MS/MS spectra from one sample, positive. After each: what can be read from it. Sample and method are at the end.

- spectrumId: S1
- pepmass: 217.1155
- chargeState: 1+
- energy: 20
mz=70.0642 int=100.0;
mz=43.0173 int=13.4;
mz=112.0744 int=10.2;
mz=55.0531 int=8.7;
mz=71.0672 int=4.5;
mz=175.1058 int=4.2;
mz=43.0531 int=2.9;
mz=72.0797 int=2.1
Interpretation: Likely 2,5-Bis(acetylamino)pentanoic acid, CC(=O)NCCCC(NC(C)=O)C(=O)O (C9H16N2O4, [M+H]+). Likely class: Carboxylic acids and derivatives. (p = 0.82). Eluted at 4.7 min.
Chance of each structure for C9H16N2O4 [M+H]+: 2,5-Bis(acetylamino)pentanoic acid, CC(=O)NCCCC(NC(C)=O)C(=O)O, p=0.82; something else, p=0.18
Fragment ions: 43.0173 = C2H3O+; 55.0531 = C4H7+; 70.0642 = C4H8N+; 112.0744 = C6H10NO+; 175.1058 = C7H15N2O3+

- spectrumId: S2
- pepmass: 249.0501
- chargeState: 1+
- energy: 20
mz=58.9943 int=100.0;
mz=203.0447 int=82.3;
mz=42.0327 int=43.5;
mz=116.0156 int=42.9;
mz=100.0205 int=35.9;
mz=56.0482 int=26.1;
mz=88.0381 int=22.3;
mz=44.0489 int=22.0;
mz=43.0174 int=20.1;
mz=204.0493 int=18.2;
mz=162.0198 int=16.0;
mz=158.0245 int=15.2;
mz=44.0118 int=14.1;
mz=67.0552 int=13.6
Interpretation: Precursor loses CH2O2 to 203.0447. Low-mass fragments fit 88.0381 C3H6NO2+, 67.0552 C5H7+, 56.0482 C3H6N+, 44.0489 C2H6N+, 43.0174 C2H3O+, 42.0327 C2H4N+. Eluted at 4.7 min.

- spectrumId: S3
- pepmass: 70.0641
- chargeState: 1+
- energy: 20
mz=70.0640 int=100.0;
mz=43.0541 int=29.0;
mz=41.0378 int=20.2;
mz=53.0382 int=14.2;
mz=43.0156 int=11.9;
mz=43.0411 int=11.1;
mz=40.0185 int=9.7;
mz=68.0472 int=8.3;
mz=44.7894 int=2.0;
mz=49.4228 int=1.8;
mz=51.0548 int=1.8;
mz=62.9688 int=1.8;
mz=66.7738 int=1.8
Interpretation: Ion formula C4H8N+; adduct and structure open. May be an in-source fragment. (p = 0.98). Eluted at 4.7 min.
Fragment ions: 40.0185 = C2H2N+; 41.0378 = C3H5+; 43.0541 = C3H7+; 53.0382 = C4H5+; 70.0640 = C4H8N+ (precursor)

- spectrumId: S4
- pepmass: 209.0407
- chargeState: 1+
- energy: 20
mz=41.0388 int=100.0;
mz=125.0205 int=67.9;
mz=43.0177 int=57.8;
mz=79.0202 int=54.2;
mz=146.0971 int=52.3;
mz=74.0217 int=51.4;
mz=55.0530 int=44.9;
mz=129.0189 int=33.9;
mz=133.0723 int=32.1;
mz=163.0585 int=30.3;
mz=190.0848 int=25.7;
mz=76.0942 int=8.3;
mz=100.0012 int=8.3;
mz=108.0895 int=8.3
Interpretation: Ion formula probably C8H10NaO5+. This ion alone may not settle the call. (p = 0.70). Eluted at 4.7 min.
Fragment ions: 41.0388 = C3H5+; 43.0177 = C2H3O+; 55.0530 = C4H7+; 125.0205 = C4H6NaO3+; 129.0189 = C5H5O4+

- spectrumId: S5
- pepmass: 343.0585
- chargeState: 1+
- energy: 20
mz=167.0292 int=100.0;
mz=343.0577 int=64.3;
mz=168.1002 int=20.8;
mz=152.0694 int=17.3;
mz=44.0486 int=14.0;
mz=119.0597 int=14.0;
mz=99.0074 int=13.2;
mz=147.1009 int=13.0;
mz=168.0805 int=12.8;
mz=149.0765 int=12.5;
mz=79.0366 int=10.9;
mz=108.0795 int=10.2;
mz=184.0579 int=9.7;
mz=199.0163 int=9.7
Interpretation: Ion formula probably C12H16NaO10+. This ion alone may not settle the call. Eluted at 4.7 min.

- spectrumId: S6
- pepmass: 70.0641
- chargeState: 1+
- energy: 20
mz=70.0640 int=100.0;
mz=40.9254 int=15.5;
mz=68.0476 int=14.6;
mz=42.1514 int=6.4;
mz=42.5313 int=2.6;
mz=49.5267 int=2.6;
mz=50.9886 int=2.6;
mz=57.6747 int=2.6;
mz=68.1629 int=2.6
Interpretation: Ion formula C4H8N+; adduct and structure open. A better scan would help confirm this. Eluted at 4.7 min.

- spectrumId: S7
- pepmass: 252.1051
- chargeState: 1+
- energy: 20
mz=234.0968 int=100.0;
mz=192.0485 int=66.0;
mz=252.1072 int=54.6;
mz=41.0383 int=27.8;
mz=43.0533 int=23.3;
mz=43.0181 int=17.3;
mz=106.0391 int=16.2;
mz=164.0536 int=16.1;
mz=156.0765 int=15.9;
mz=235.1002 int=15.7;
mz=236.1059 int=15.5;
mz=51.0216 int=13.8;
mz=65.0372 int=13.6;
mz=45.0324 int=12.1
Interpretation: Precursor loses H2O to 234.0968. Low-mass fragments fit 45.0324 C2H5O+, 43.0533 C3H7+, 43.0181 C2H3O+, 41.0383 C3H5+. Eluted at 4.7 min.

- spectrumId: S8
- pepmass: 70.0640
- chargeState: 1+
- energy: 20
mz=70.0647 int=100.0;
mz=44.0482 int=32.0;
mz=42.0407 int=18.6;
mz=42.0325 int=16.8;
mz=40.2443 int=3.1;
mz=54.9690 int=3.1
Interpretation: Ion formula probably C4H8N+. A better scan would help confirm this. (p = 0.88). Eluted at 4.7 min.
Fragment ions: 42.0325 = C2H4N+; 44.0482 = C2H6N+; 70.0647 = C4H8N+ (precursor)

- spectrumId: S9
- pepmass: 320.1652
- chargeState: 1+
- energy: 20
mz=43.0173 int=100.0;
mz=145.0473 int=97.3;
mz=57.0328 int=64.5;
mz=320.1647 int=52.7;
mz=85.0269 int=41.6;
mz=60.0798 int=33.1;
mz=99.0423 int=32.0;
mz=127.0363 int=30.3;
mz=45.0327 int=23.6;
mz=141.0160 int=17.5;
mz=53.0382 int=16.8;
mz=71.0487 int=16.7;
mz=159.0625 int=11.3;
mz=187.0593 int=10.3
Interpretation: Low-mass fragments fit 60.0798 C3H10N+, 57.0328 C3H5O+, 45.0327 C2H5O+, 43.0173 C2H3O+. Eluted at 4.7 min.

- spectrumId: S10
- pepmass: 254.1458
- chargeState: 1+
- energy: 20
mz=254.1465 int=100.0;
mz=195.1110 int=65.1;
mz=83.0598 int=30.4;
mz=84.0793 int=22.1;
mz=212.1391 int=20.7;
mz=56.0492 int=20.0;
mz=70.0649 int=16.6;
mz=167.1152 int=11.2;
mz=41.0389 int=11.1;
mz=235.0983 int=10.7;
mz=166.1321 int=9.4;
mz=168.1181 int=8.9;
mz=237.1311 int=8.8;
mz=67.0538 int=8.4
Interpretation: Low-mass fragments fit 84.0793 C5H10N+, 70.0649 C4H8N+, 56.0492 C3H6N+, 41.0389 C3H5+. Commonly read as 84.0793 (lysine or pipecolate immonium), 70.0649 (proline immonium), though other structures fit. Eluted at 4.7 min.

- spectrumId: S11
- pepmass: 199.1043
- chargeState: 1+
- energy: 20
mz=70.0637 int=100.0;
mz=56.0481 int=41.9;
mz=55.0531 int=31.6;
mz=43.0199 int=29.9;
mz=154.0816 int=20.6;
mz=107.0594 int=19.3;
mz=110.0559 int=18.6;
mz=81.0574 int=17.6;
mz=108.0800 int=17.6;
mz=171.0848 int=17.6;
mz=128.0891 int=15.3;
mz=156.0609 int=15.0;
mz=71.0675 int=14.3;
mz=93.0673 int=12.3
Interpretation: Ion formula probably C9H15N2O3+. This ion alone may not settle the call. (p = 0.67). Eluted at 4.7 min.
Fragment ions: 55.0531 = C4H7+; 56.0481 = C3H6N+; 70.0637 = C4H8N+; 107.0594 = C6H7N2+; 108.0800 = C7H10N+

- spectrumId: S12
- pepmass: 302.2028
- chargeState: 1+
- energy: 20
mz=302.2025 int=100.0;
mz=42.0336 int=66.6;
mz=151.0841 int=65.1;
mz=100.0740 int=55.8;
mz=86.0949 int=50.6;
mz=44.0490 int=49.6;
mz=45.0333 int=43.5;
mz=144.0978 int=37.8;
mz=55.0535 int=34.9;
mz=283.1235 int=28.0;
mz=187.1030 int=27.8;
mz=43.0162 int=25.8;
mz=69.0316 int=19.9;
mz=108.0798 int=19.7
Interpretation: Low-mass fragments fit 86.0949 C5H12N+, 55.0535 C4H7+, 45.0333 C2H5O+, 44.0490 C2H6N+, 43.0162 C2H3O+, 42.0336 C2H4N+. Commonly read as 86.0949 (leucine or isoleucine immonium), though other structures fit. Eluted at 4.8 min.

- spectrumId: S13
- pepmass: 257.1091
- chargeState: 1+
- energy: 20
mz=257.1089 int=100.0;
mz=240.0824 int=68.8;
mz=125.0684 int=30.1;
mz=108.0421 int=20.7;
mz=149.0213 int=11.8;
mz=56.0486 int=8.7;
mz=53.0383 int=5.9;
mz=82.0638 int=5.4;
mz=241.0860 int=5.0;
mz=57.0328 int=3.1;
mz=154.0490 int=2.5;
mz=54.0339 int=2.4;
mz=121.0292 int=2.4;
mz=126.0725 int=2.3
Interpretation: Ion formula probably C11H17N2O5+. Eluted at 4.8 min.

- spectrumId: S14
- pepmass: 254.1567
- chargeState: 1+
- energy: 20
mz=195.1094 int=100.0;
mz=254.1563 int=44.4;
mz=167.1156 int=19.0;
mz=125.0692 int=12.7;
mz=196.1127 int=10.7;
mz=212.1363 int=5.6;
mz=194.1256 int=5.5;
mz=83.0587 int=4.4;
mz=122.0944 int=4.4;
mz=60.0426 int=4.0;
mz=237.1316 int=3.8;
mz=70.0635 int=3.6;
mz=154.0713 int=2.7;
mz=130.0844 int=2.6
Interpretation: Ion C11H20N5O2+, likely [M+H]+ of C11H19N5O2; structure open. Likely class: Carboxylic acids and derivatives. A better scan would help confirm this. (p = 0.83). Eluted at 4.8 min.
Chance of each structure for C11H19N5O2 [M+H]+: Verpacamide A, NC(N)=NCCCC1NC(=O)C2CCCN2C1=O, p=0.48; something else, p=0.52
Fragment ions: 83.0587 = C4H7N2+; 122.0944 = C8H12N+; 125.0692 = C6H9N2O+; 194.1256 = C10H16N3O+; 212.1363 = C10H18N3O2+

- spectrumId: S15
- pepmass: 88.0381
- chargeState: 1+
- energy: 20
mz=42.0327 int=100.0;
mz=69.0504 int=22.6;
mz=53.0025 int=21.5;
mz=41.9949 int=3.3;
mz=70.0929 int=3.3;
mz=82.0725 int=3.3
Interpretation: Ion formula C3H6NO2+; adduct and structure open. A better scan would help confirm this. (p = 0.91). Eluted at 4.8 min.
Chance of each structure for C3H5NO2 [M+H]+: 2-Oxazolidinone, O=C1NCCO1, p=0.26; Dehydroalanine, C=C(N)C(=O)O, p=0.04; something else, p=0.70
Fragment ions: 42.0327 = C2H4N+; 53.0025 = C3HO+

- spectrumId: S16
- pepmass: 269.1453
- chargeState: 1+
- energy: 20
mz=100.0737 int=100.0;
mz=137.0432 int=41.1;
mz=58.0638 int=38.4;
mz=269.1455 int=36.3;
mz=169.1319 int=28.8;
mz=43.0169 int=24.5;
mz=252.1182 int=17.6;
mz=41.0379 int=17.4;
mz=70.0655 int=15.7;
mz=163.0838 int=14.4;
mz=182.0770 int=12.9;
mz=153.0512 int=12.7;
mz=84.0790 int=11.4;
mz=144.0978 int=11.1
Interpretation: Precursor loses NH3 to 252.1182. Low-mass fragments fit 84.0790 C5H10N+, 70.0655 C4H8N+, 58.0638 C3H8N+, 43.0169 C2H3O+, 41.0379 C3H5+. Commonly read as 70.0655 (proline immonium), though other structures fit. Ranked ion formulas (unconfirmed): C11H22N2NaO4+ (score 0.32, explains 85%). Eluted at 4.8 min.

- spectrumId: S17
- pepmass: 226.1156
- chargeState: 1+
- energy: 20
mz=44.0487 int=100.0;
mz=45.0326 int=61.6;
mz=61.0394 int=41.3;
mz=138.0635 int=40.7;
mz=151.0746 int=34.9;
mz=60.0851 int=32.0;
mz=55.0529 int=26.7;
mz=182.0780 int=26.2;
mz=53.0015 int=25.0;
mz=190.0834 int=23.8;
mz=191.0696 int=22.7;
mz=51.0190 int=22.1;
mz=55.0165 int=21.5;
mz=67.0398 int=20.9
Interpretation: Low-mass fragments fit 55.0529 C4H7+, 55.0165 C3H3O+, 45.0326 C2H5O+, 44.0487 C2H6N+. Eluted at 4.8 min.

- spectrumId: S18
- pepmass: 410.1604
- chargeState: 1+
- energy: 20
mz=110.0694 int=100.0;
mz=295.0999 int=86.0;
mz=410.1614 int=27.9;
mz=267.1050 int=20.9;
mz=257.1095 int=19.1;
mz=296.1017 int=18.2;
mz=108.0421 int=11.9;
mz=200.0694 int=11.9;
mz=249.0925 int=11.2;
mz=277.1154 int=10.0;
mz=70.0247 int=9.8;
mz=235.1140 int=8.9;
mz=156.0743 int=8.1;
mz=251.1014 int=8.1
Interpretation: Ion C17H24N5O7+, likely [M+H]+ of C17H23N5O7; structure open. A better scan would help confirm this. (p = 0.83). Eluted at 4.8 min.
Chance of each structure for C17H23N5O7 [M+H]+: CC(=O)NC(CC(=O)O)C(=O)NC(Cc1cnc[nH]1)C(=O)N1CCCC1C(=O)O (in silico), p=0.15; something else, p=0.85
Fragment ions: 110.0694 = C5H8N3+; 156.0743 = C6H10N3O2+; 200.0694 = C12H10NO2+; 235.1140 = C10H19O6+; 251.1014 = C12H15N2O4+; 295.0999 = C12H15N4O5+; 410.1614 = C17H24N5O7+ (precursor)

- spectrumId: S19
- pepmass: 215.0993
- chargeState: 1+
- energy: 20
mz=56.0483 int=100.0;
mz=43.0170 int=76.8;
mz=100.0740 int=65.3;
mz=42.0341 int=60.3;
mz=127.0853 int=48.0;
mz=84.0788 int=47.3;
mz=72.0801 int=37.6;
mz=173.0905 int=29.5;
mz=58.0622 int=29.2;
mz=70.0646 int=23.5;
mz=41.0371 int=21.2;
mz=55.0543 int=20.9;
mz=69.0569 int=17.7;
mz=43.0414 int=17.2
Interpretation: Precursor loses C2H2O to 173.0905. Low-mass fragments fit 84.0788 C5H10N+, 72.0801 C4H10N+, 70.0646 C4H8N+, 56.0483 C3H6N+, 55.0543 C4H7+, 43.0170 C2H3O+, 42.0341 C2H4N+, 41.0371 C3H5+. Commonly read as 84.0788 (lysine or pipecolate immonium), 70.0646 (proline immonium), though other structures fit. Ranked ion formulas (unconfirmed): C9H15N2O4+ (score 0.17, explains 85%). Eluted at 4.8 min.

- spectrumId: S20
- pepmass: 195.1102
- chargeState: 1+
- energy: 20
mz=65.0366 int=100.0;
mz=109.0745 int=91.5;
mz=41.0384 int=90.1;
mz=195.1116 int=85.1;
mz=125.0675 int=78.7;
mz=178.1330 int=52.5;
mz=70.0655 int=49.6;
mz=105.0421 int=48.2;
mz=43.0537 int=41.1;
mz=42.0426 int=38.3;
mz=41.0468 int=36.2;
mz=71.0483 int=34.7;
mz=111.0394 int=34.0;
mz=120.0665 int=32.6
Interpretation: Ion formula probably C10H15N2O2+. The call may need more than this one scan. (p = 0.64). Eluted at 4.8 min.
Chance of each structure for C10H14N2O2 [M+H]+: O=C1C2CCCN2C(=O)C2CCCN12, p=0.25; C=CCC1NC(=O)C2CCCN2C1=O, p=0.05; something else, p=0.70
Fragment ions: 41.0384 = C3H5+; 43.0537 = C3H7+; 65.0366 = C5H5+; 70.0655 = C4H8N+; 71.0483 = C4H7O+; 109.0745 = C6H9N2+; 195.1116 = C10H15N2O2+ (precursor)

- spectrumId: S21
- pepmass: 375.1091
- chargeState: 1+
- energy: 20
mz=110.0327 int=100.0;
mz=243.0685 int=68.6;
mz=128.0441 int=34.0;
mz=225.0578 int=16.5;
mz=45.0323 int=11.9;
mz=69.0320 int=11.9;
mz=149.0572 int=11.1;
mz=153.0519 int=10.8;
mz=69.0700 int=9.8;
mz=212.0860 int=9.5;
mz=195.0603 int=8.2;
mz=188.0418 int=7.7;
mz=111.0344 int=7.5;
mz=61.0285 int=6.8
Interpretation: Ion formula probably C13H19N4O9+. A better scan would help confirm this. (p = 0.71). Eluted at 4.8 min.
Chance of each structure for C13H18N4O9 [M+H]+: Nc1c(C(=O)NC(CC(=O)O)C(=O)O)ncn1C1OC(CO)C(O)C1O, p=0.32; something else, p=0.68
Fragment ions: 45.0323 = C2H5O+; 61.0285 = C2H5O2+; 69.0700 = C5H9+; 110.0327 = C4H4N3O+; 128.0441 = C4H6N3O2+; 195.0603 = C5H11N2O6+; 212.0860 = C5H14N3O6+; 225.0578 = C7H13O8+

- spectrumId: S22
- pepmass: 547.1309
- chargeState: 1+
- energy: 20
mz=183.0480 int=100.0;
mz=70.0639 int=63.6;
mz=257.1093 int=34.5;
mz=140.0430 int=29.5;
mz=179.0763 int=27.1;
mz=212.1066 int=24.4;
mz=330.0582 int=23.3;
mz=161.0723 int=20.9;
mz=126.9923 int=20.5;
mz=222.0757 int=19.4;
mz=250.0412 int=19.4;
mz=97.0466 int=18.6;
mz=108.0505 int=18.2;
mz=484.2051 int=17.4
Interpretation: Low-mass fragments fit 140.0430 C5H6N3O2+, 70.0639 C4H8N+. Commonly read as 70.0639 (proline immonium), though other structures fit. Eluted at 4.8 min.

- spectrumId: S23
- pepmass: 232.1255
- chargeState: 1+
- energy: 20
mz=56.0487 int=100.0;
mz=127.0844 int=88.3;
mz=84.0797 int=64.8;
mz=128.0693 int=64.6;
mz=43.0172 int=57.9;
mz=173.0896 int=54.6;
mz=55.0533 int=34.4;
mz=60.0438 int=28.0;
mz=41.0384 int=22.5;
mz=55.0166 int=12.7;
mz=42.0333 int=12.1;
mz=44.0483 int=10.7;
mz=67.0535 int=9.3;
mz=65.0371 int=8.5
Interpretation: Tentatively N-acetylhomocitrulline, CC(=O)NC(CCCCNC(N)=O)C(=O)O or a related isomer (C9H17N3O4, [M+H]+). (p = 0.51). Eluted at 4.8 min.
Chance of each structure for C9H17N3O4 [M+H]+: N-acetylhomocitrulline, CC(=O)NC(CCCCNC(N)=O)C(=O)O, p=0.41; CC(=O)NC(=O)NCCCCC(N)C(=O)O (in silico), p=0.04; something else, p=0.55
Fragment ions: 41.0384 = C3H5+; 42.0333 = C2H4N+; 43.0172 = C2H3O+; 44.0483 = C2H6N+; 55.0166 = C3H3O+; 55.0533 = C4H7+; 56.0487 = C3H6N+; 60.0438 = C2H6NO+; 65.0371 = C5H5+; 67.0535 = C5H7+; 84.0797 = C5H10N+; 127.0844 = C6H11N2O+; 128.0693 = C6H10NO2+; 173.0896 = C7H13N2O3+

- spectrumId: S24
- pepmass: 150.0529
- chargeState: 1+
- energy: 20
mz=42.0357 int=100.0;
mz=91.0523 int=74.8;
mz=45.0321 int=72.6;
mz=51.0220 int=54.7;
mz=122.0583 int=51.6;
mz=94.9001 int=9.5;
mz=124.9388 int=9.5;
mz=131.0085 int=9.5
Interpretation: Ion formula C6H9NNaO2+; adduct and structure open. This ion alone may not settle the call. (p = 0.97). Eluted at 4.8 min.
Fragment ions: 45.0321 = C2H5O+; 122.0583 = C5H9NNaO+

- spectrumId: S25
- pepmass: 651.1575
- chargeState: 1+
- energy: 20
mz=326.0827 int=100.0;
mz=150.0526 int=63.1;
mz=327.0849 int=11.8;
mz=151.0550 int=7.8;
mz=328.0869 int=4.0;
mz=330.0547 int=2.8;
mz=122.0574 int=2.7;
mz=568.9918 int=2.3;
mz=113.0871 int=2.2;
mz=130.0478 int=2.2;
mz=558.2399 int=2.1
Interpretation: Ion formula probably C28H31N2O16+. Likely class: Organooxygen compounds. (p = 0.75). Eluted at 4.8 min.
Fragment ions: 150.0526 = C8H8NO2+

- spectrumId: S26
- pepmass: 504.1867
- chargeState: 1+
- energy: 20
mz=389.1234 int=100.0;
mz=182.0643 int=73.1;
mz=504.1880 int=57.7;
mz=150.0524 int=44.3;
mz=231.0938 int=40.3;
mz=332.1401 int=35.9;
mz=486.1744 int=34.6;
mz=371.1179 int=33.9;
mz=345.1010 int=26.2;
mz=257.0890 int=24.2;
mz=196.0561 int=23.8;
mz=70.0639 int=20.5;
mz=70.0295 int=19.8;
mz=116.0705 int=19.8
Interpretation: Precursor loses H2O to 486.1744. Low-mass fragments fit 116.0705 C5H10NO2+, 70.0639 C4H8N+, 70.0295 C3H4NO+. Commonly read as 70.0639 (proline immonium), though other structures fit. Eluted at 4.8 min.

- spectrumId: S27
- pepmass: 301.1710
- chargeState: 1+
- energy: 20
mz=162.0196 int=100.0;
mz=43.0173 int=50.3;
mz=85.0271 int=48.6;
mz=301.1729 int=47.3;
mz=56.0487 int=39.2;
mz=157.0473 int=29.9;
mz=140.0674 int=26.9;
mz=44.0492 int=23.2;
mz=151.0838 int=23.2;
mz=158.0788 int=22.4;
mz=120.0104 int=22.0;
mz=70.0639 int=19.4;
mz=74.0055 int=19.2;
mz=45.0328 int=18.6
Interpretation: Low-mass fragments fit 70.0639 C4H8N+, 56.0487 C3H6N+, 45.0328 C2H5O+, 44.0492 C2H6N+, 43.0173 C2H3O+. Commonly read as 70.0639 (proline immonium), though other structures fit. Eluted at 4.8 min.

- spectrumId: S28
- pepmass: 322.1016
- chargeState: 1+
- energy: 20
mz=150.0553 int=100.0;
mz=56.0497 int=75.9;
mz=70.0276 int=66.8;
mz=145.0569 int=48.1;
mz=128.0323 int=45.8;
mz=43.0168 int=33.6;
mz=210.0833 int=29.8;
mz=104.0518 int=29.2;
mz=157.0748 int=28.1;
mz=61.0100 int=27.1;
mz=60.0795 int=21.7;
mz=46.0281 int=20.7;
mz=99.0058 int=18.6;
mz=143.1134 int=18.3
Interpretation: Low-mass fragments fit 70.0276 C3H4NO+, 60.0795 C3H10N+, 56.0497 C3H6N+, 43.0168 C2H3O+. Eluted at 4.9 min.

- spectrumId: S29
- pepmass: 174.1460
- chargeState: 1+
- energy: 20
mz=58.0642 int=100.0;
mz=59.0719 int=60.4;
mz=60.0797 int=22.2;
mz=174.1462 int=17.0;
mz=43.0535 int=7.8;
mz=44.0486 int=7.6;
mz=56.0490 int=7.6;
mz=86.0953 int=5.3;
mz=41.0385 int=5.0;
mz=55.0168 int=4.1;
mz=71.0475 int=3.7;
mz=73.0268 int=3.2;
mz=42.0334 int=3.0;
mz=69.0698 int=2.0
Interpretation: Ion C9H20NO2+, likely [M+H]+ of C9H19NO2; structure open. (p = 0.74). Eluted at 4.9 min.
Chance of each structure for C9H19NO2 [M+H]+: [(1S)-1-carboxy-3-methylbutyl]-trimethylazanium, CC(C)CC(C(=O)[O-])[N+](C)(C)C, p=0.25; 1-carboxypentyl(trimethyl)azanium, CCCCC(C(=O)[O-])[N+](C)(C)C (in silico), p=0.03; something else, p=0.72
Fragment ions: 41.0385 = C3H5+; 43.0535 = C3H7+; 44.0486 = C2H6N+; 55.0168 = C3H3O+; 56.0490 = C3H6N+; 58.0642 = C3H8N+; 60.0797 = C3H10N+; 86.0953 = C5H12N+; 174.1462 = C9H20NO2+ (precursor)

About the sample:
Organism: Homo sapiens
MS platform: Bruker TIMS tof MS
Study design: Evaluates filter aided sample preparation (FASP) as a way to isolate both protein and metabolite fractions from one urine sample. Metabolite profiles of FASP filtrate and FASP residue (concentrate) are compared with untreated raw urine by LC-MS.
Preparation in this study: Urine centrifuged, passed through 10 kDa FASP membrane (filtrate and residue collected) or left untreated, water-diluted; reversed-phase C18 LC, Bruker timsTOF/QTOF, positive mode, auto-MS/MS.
Extract: untreated raw urine
Material: urine
Run details: sample source: Urine; factor: Metabolite peak Area
Project: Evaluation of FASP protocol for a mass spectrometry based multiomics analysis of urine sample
